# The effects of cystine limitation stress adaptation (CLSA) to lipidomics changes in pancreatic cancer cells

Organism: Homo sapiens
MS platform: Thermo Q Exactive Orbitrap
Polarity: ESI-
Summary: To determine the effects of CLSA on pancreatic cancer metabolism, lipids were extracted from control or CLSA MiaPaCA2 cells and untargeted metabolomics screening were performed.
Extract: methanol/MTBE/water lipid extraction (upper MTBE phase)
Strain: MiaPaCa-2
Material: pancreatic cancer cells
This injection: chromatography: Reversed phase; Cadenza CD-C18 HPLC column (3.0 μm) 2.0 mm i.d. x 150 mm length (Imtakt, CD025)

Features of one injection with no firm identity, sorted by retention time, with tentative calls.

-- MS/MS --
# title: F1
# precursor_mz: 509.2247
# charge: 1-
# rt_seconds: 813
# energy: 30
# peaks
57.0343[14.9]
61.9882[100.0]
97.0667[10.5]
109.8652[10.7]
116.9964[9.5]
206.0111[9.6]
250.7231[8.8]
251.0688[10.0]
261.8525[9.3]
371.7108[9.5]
Small ions: 97.0667 C6H9O-, 57.0343 C3H5O-. No confident formula. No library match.

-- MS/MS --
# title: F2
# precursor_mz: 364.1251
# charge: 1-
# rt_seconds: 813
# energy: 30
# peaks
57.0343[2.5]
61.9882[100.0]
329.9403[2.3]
Ranked ion formulas (unconfirmed): C14H22NO10-, score 0.82. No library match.

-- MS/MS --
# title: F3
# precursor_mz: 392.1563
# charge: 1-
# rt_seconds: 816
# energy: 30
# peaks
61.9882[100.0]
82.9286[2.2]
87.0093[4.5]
Ranked ion formulas (unconfirmed): C16H26NO10-, score 0.82. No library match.

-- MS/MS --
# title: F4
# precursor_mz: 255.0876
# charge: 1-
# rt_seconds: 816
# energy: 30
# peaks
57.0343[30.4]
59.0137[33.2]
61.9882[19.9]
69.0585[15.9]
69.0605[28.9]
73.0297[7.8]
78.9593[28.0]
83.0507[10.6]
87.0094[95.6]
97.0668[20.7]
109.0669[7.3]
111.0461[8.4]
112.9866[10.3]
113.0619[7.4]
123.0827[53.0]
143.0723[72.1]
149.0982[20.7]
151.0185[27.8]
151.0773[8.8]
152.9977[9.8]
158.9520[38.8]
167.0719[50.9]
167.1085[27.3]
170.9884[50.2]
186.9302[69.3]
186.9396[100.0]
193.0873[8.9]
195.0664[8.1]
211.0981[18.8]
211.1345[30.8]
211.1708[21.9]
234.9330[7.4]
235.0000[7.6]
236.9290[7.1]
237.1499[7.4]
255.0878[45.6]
Best ion formula, uncertain: C12H15O6-.

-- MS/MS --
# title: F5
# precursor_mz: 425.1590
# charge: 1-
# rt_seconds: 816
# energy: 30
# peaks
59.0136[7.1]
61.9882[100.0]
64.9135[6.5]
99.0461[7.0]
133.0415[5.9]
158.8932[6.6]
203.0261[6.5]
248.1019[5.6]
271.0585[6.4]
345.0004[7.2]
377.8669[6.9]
Small ions: 59.0136 C2H3O2-. No confident formula. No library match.

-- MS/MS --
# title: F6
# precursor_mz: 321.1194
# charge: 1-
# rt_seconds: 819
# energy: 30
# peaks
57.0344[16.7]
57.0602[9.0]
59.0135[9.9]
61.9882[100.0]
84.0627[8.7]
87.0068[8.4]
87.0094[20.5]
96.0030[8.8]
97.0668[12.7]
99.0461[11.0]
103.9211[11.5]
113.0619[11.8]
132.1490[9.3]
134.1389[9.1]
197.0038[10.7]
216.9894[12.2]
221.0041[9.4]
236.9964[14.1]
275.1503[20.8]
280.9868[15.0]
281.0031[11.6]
Best ion formula, uncertain: C13H21O9-. Another ion of the same compound would help confirm this. Some main peaks are unassigned, so the spectrum may be mixed.

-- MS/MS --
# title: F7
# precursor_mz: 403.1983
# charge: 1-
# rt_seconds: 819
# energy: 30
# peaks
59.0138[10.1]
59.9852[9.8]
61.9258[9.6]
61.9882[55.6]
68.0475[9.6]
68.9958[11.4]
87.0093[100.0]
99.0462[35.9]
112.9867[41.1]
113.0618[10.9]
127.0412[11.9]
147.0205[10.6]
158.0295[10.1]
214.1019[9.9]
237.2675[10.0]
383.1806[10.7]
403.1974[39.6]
Small ions: 87.0093 C3H3O3-, 59.0138 C2H3O2-. No confident formula. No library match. The spectrum may be mixed.

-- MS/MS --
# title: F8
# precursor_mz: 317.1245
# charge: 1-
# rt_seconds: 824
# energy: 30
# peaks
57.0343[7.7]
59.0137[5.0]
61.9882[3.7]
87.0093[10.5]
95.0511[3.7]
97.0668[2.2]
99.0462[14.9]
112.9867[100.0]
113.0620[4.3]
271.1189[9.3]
Best ion formula, uncertain: C14H21O8-. Another ion of the same compound would help confirm this.

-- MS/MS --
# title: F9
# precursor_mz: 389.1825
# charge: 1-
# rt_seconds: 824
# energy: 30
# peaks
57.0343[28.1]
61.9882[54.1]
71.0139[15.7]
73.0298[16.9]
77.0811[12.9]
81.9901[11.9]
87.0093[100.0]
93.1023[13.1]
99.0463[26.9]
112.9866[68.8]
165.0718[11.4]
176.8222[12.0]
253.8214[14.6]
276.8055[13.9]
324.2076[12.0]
Small ions: 165.0718 C13H9-, 87.0093 C3H3O3-, 73.0298 C3H5O2-, 71.0139 C3H3O2-, 57.0343 C3H5O-. No confident formula. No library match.

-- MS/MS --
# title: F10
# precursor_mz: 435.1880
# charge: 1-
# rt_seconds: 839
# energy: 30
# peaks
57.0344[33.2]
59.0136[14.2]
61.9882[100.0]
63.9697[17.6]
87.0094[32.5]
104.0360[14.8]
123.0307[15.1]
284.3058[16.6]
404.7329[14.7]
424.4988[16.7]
Small ions: 104.0360 C3H6NO3-, 87.0094 C3H3O3-, 59.0136 C2H3O2-, 57.0344 C3H5O-. Ranked ion formulas (unconfirmed): C20H27N4O7-, score 0.23. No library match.

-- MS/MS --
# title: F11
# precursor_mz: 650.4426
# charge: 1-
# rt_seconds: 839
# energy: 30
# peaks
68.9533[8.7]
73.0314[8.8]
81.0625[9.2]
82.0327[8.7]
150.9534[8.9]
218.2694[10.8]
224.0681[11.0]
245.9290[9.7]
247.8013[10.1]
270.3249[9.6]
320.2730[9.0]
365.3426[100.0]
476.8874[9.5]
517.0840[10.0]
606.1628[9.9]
Tentatively the lipid LPC 24:1 (C32H64NO7P, [M+HCOO]-). This scan alone may not settle the call. Estimated probability 0.52.
Peak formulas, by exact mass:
- 224.0681 C11H12O5-•
- 365.3426 C24H45O2-

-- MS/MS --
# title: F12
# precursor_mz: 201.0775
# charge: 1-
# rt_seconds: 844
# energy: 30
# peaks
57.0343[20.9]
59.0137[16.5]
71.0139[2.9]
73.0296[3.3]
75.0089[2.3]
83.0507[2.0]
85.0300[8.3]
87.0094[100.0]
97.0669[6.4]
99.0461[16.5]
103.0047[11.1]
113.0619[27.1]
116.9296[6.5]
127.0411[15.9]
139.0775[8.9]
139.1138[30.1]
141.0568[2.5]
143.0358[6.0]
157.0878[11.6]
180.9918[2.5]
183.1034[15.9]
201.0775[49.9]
Best ion formula, uncertain: C9H13O5-. Estimated probability 0.85.
Peak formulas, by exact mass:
- 57.0343 C3H5O-
- 59.0137 C2H3O2-
- 85.0300 C4H5O2-
- 87.0094 C3H3O3-
- 97.0669 C6H9O-
- 99.0461 C5H7O2-
- 103.0047 C3H3O4-
- 113.0619 C6H9O2-
- 127.0411 C6H7O3-
- 139.0775 C8H11O2-
- 143.0358 C6H7O4-
- 157.0878 C8H13O3-
- 201.0775 precursor

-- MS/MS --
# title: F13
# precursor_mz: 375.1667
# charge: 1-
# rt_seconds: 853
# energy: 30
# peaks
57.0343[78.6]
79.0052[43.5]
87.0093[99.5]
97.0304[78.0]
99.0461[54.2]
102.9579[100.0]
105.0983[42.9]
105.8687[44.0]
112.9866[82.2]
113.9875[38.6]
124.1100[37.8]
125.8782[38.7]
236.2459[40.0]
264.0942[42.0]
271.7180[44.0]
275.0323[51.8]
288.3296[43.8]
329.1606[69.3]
Best ion formula, uncertain: C17H27O9-. This scan alone may not settle the call. Some main peaks are unassigned, so the spectrum may be mixed.

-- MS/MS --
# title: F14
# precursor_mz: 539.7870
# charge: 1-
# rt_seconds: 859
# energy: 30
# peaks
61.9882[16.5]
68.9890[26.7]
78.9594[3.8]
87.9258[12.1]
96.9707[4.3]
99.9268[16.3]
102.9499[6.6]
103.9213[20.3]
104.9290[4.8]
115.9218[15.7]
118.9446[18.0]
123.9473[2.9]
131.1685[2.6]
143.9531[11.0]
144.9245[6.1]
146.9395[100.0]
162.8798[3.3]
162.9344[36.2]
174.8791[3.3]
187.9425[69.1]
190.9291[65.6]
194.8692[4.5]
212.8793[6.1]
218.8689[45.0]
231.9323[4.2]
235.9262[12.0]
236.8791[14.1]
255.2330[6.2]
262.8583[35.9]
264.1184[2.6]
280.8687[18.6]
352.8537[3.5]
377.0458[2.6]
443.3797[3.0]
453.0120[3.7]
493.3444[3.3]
Reads as inorganic or metal-containing ion. Estimated probability 0.80.

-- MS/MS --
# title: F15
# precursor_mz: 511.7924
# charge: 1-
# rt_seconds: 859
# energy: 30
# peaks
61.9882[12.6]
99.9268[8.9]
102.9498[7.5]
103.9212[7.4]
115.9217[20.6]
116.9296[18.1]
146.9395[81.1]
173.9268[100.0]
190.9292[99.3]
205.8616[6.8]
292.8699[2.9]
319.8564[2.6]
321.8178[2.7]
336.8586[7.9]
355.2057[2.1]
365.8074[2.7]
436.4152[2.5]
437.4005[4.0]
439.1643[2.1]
Reads as inorganic or metal-containing ion. Estimated probability 0.80.

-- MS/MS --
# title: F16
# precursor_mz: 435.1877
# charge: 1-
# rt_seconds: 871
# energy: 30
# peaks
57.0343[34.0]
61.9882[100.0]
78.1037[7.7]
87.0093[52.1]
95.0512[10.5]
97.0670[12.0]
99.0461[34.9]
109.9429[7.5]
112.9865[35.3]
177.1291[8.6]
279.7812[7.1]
Small ions: 87.0093 C3H3O3-, 57.0343 C3H5O-. No confident formula. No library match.
